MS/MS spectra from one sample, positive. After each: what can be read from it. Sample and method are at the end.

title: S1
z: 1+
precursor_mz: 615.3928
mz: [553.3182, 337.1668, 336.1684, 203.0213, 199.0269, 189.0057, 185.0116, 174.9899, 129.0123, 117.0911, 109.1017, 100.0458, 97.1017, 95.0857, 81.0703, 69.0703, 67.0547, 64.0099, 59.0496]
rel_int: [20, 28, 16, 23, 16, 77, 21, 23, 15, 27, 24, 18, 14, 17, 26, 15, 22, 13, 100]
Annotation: By mass alone: 117.0911 C6H13O2+, 109.1017 C8H13+, 97.1017 C7H13+, 95.0857 C7H11+, 81.0703 C6H9+, 69.0703 C5H9+, 67.0547 C5H7+, 59.0496 C3H7O+. tR 9.5 min.

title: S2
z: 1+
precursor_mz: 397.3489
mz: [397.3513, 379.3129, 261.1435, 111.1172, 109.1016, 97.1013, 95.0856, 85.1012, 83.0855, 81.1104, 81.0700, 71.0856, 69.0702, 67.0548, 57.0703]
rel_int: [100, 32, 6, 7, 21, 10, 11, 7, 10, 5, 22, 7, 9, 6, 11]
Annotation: By mass alone: 111.1172 C8H15+, 109.1016 C8H13+, 97.1013 C7H13+, 95.0856 C7H11+, 85.1012 C6H13+, 83.0855 C6H11+, 81.0700 C6H9+, 71.0856 C5H11+, 69.0702 C5H9+, 67.0548 C5H7+, 57.0703 C4H9+. tR 9.5 min.

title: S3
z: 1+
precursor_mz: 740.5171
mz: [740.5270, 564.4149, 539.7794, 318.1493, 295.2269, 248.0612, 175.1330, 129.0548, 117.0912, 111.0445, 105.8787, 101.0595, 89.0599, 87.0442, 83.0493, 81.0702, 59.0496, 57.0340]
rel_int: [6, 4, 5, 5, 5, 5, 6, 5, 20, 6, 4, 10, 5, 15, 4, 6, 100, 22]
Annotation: By mass alone: 129.0548 C6H9O3+, 117.0912 C6H13O2+, 111.0445 C6H7O2+, 89.0599 C4H9O2+, 87.0442 C4H7O2+, 81.0702 C6H9+, 59.0496 C3H7O+, 57.0340 C3H5O+. tR 9.5 min.

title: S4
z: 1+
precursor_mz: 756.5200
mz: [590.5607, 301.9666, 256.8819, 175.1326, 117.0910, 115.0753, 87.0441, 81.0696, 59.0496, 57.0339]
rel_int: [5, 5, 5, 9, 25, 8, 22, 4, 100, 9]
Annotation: By mass alone: 117.0910 C6H13O2+, 115.0753 C6H11O2+, 87.0441 C4H7O2+, 59.0496 C3H7O+, 57.0339 C3H5O+. tR 9.6 min.

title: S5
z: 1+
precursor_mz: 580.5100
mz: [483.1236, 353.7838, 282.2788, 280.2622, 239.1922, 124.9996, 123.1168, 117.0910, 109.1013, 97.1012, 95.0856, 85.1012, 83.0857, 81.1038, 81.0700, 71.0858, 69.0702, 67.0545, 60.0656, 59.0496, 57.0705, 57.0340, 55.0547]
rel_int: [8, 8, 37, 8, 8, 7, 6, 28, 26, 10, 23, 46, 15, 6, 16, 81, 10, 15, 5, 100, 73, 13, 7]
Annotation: Formula candidates: C39H66NO2+ (score 0.61, explains 85%). If C39H66NO2+: assigned ions: 282.2788 C18H36NO+, 123.1168 C9H15+, 117.0910 C6H13O2+, 109.1013 C8H13+, 97.1012 C7H13+, 95.0856 C7H11+, 85.1012 C6H13+, 83.0857 C6H11+, 81.0700 C6H9+, 71.0858 C5H11+, 69.0702 C5H9+, 67.0545 C5H7+, 59.0496 C3H7O+, 57.0705 C4H9+, 57.0340 C3H5O+, 55.0547 C4H7+. tR 9.6 min.

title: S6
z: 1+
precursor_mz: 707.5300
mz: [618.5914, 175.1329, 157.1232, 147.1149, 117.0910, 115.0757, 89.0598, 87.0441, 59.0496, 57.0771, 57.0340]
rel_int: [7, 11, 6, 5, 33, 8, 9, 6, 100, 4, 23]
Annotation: Formula candidates: C38H75O11+ (score 0.82, explains 77%). Top candidate: [M+H]+ of C38H74O11. If C38H75O11+: peaks explained: 175.1329 C9H19O3+, 157.1232 C9H17O2+, 117.0910 C6H13O2+, 115.0757 C6H11O2+, 87.0441 C4H7O2+, 59.0496 C3H7O+, 57.0340 C3H5O+. tR 9.8 min.

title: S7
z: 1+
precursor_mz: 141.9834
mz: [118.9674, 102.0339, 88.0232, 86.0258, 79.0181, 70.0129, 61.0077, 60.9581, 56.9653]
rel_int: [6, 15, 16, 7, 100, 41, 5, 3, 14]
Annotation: By mass alone: 79.0181 C5H3O+. tR 11.9 min.

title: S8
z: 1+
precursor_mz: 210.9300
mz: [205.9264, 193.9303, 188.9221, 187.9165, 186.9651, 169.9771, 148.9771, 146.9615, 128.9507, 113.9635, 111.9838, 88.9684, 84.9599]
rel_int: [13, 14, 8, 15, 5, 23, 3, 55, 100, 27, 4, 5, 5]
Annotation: Reads as inorganic or metal-containing ion. tR 12.3 min.

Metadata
Source: Mus musculus
Mass spectrometer: Q Exactive
Preparation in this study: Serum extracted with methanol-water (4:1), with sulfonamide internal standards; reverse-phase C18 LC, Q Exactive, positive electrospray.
Extract: methanol-water (4:1)
Strain: C57BL/6N
Health: healthy
Material: serum
Treatment: control (no sleep deprivation)
Method: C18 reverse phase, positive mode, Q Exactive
Data set: ONR Primary - plasma
Tags: sleep, GNPS, plasma, metabolomics
